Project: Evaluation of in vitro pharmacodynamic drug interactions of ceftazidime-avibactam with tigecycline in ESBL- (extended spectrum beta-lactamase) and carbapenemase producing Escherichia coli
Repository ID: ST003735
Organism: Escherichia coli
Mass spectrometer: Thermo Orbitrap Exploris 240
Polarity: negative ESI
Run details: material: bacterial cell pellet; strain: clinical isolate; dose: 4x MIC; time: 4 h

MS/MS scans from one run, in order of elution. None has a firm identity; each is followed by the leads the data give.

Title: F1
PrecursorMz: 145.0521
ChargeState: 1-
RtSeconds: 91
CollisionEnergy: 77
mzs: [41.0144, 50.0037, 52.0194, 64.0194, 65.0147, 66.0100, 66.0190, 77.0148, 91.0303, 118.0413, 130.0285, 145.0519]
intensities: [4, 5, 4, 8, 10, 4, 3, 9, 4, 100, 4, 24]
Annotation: C7H5N4-; most likely C7H6N4 as [M-H]-. No structure assigned. A better scan would help confirm this.
Possible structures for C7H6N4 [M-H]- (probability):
  2-[2-(cyanomethyl)-1H-imidazol-5-yl]acetonitrile, N#CCc1cnc(CC#N)[nH]1 (10%)
  none of these (90%)
Assigned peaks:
  50.0037 = C3N- (C4H5N3 lost)
  64.0194 = C4H2N- (C3H3N3 lost)
  65.0147 = C3HN2- (C4H4N2 lost)
  77.0148 = C4HN2- (C3H4N2 lost)
  91.0303 = C5H3N2- (C2H2N2 lost)
  118.0413 = C6H4N3- (HCN lost)
  145.0519 = precursor

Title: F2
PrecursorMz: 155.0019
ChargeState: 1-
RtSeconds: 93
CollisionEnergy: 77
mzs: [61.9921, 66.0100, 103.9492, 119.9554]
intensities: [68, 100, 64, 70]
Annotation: Best ion formula, uncertain: C3H7O5S-. A better scan would help confirm this.

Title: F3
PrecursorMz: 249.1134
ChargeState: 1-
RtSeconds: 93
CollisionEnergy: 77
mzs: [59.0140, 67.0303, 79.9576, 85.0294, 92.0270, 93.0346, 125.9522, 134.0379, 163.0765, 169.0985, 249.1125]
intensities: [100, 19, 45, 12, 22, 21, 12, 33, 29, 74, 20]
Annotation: C14H17O4-; most likely C14H18O4 as [M-H]-. No structure assigned.
Assigned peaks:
  59.0140 = C2H3O2-
  85.0294 = C4H5O2-
  92.0270 = C6H4O-•
  93.0346 = C6H5O-
  134.0379 = C8H6O2-•
  163.0765 = C10H11O2- (C4H6O2 lost)
  249.1125 = precursor

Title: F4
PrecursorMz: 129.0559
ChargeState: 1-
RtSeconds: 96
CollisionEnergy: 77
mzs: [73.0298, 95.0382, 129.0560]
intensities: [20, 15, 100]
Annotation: Composition C6H9O3-; not identified further. A better scan would help confirm this.
Possible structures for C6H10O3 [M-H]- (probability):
  Propionic anhydride, CCC(=O)OC(=O)CC (15%)
  3-oxopropyl propanoate, CCC(=O)OCCC=O (3%)
  none of these (82%)
Assigned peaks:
  73.0298 = C3H5O2- (C3H4O lost)
  129.0560 = precursor

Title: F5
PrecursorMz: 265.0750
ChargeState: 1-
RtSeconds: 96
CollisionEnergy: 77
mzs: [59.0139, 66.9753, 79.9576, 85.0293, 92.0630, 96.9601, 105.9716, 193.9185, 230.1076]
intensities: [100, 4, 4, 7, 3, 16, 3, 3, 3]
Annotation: C10H17O6S-; most likely C10H18O6S as [M-H]-. No structure assigned. A better scan would help confirm this.
Assigned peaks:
  59.0139 = C2H3O2-
  85.0293 = C4H5O2-
  96.9601 = HO4S-

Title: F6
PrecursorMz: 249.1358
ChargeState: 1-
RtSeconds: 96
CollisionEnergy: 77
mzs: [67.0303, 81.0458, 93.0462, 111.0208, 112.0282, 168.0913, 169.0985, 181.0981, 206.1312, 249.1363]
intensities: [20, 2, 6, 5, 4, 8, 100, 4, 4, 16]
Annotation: [M-H]- of C12H18N4O2; a weak lead is Cyclo(histidyl-leucyl), CC(C)CC1NC(=O)C(Cc2cnc[nH]2)NC1=O or something close to it. Likely class: Carboxylic acids and derivatives.
Possible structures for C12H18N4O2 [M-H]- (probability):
  Cyclo(histidyl-leucyl), CC(C)CC1NC(=O)C(Cc2cnc[nH]2)NC1=O (67%)
  none of these (33%)
Assigned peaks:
  67.0303 = C3H3N2-
  93.0462 = C5H5N2-
  111.0208 = C4H3N2O2-
  169.0985 = C8H13N2O2- (C4H4N2 lost)
  181.0981 = C9H13N2O2- (C3H4N2 lost)
  249.1363 = precursor

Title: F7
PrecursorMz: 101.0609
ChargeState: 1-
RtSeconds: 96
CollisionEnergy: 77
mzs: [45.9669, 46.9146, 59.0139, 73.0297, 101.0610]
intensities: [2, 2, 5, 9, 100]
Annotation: C5H9O2-; most likely C5H10O2 as [M-H]-. No structure assigned.
Possible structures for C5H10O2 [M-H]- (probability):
  2-methylcyclobutane-1,1-diol, CC1CCC1(O)O (37%)
  Ethyl propionate, CCOC(=O)CC (9%)
  none of these (54%)
Assigned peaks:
  59.0139 = C2H3O2- (C3H6 lost)
  73.0297 = C3H5O2- (C2H4 lost)
  101.0610 = precursor

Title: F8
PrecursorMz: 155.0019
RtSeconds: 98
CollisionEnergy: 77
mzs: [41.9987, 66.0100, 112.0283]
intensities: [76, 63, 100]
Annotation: Best ion formula, uncertain: C3H7O5S-. A better scan would help confirm this. Much of the strong signal is not assigned to this ion.

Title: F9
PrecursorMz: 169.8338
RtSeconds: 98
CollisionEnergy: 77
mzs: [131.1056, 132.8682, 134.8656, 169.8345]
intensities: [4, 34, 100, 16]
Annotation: Likely inorganic or metal-containing ion. A better scan would help confirm this.

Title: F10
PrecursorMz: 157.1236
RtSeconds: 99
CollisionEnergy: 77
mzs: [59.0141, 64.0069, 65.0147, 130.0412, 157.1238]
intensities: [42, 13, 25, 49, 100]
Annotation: Composition C9H17O2-; not identified further. The spectrum may be mixed.

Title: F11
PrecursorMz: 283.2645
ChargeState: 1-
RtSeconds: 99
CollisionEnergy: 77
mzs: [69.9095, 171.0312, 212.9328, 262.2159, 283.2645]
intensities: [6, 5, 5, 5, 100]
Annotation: Composition C18H35O2-; not identified further.

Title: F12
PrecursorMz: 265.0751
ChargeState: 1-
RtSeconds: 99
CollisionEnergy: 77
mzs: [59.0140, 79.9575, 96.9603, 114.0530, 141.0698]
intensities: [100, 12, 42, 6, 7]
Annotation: C10H17O6S-; most likely C10H18O6S as [M-H]-. No structure assigned. A better scan would help confirm this.
Assigned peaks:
  59.0140 = C2H3O2-
  96.9603 = HO4S-

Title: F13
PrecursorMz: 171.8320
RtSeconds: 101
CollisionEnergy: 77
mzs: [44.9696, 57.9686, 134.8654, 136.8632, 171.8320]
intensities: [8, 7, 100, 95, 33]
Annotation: Likely inorganic or metal-containing ion. A better scan would help confirm this. The spectrum may be mixed.

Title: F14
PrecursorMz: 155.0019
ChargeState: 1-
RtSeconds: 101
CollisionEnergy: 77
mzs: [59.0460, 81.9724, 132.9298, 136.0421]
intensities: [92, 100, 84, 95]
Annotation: Best ion formula, uncertain: C3H7O5S-.

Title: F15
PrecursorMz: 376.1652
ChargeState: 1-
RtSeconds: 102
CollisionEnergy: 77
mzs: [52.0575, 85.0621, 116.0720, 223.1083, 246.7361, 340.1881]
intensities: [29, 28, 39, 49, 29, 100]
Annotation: Best ion formula, uncertain: C16H27ClN3O5-.
Possible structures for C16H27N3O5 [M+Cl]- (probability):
  CCC(C)C(NC(=O)C1CCC(=O)N1)C(=O)NC(C(=O)O)C(C)C (in silico) (10%)
  CC(C)CC(NC(=O)C1CCC(=O)N1)C(=O)NC(C(=O)O)C(C)C (in silico) (3%)
  none of these (87%)
Assigned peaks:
  116.0720 = C5H10NO2-
  223.1083 = C11H15N2O3-
  340.1881 = C16H26N3O5- (HCl lost)

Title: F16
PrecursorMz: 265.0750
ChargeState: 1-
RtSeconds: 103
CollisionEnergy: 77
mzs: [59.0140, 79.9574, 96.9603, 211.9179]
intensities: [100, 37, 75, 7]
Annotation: Best ion formula, uncertain: C10H17O6S-. A better scan would help confirm this.
Assigned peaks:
  59.0140 = C2H3O2-
  96.9603 = HO4S-

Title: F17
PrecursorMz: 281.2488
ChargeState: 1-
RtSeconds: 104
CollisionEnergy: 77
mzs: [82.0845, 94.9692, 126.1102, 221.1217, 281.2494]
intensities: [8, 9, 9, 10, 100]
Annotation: Composition C18H33O2-; not identified further. Possibly formed in the source.

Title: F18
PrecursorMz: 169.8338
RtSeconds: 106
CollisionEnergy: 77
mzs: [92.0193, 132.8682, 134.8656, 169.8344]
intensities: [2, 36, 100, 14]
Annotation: Likely inorganic or metal-containing ion. A better scan would help confirm this.

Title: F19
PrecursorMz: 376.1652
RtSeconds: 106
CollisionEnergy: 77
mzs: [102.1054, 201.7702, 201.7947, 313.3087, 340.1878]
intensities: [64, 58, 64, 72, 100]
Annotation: Composition C16H27ClN3O5-; not identified further. This ion alone may not settle the call. Much of the strong signal is not assigned to this ion.

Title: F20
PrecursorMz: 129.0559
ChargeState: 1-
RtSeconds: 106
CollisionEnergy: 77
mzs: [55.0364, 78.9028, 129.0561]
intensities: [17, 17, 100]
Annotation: Composition C6H9O3-; not identified further. A better scan would help confirm this.

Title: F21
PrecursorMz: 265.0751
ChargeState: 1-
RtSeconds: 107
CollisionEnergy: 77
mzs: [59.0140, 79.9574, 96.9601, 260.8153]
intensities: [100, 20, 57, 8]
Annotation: Best ion formula, uncertain: C10H17O6S-. A better scan would help confirm this.
Assigned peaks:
  59.0140 = C2H3O2-
  96.9601 = HO4S-

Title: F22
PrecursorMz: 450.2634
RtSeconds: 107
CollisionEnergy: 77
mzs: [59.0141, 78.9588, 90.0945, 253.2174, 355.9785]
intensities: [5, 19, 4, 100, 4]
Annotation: C21H41NO7P-; most likely C21H42NO7P as [M-H]-. No structure assigned. Likely class: Glycerophospholipids.
Assigned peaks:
  59.0141 = C2H3O2-
  78.9588 = O3P-
  253.2174 = C16H29O2-

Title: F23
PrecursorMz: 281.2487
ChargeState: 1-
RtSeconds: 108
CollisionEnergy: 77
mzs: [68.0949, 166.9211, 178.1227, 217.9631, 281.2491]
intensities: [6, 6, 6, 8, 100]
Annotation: Composition C18H33O2-; not identified further. Possibly formed in the source.

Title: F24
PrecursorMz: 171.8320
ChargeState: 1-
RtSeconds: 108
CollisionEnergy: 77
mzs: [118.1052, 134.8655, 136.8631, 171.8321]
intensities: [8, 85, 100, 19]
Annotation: Likely inorganic or metal-containing ion. A better scan would help confirm this.

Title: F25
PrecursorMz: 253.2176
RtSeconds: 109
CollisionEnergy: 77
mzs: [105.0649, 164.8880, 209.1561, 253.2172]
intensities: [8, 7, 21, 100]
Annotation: Composition C16H29O2-; not identified further. Possibly formed in the source.

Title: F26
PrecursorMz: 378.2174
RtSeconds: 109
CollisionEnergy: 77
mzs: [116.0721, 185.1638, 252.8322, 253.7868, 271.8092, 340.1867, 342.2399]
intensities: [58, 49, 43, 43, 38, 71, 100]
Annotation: Composition C17H33ClN3O4-; not identified further. A better scan would help confirm this. Much of the strong signal is not assigned to this ion.

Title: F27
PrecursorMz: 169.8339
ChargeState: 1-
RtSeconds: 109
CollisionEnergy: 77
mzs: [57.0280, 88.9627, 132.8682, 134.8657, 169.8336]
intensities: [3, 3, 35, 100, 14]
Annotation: Likely inorganic or metal-containing ion.

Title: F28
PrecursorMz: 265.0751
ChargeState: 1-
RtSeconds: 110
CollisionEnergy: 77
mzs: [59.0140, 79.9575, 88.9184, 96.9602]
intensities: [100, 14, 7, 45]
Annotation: C10H17O6S-; most likely C10H18O6S as [M-H]-. No structure assigned. A better scan would help confirm this.
Assigned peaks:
  59.0140 = C2H3O2-
  96.9602 = HO4S-

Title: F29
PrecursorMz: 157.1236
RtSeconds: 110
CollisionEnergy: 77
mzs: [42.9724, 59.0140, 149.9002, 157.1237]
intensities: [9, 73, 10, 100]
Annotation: C9H17O2-; most likely C9H18O2 as [M-H]-. No structure assigned. The spectrum may be mixed.
Possible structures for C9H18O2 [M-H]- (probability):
  Heptyl acetate, CCCCCCCOC(C)=O (32%)
  none of these (68%)
Assigned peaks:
  59.0140 = C2H3O2- (C7H14 lost)
  157.1237 = precursor
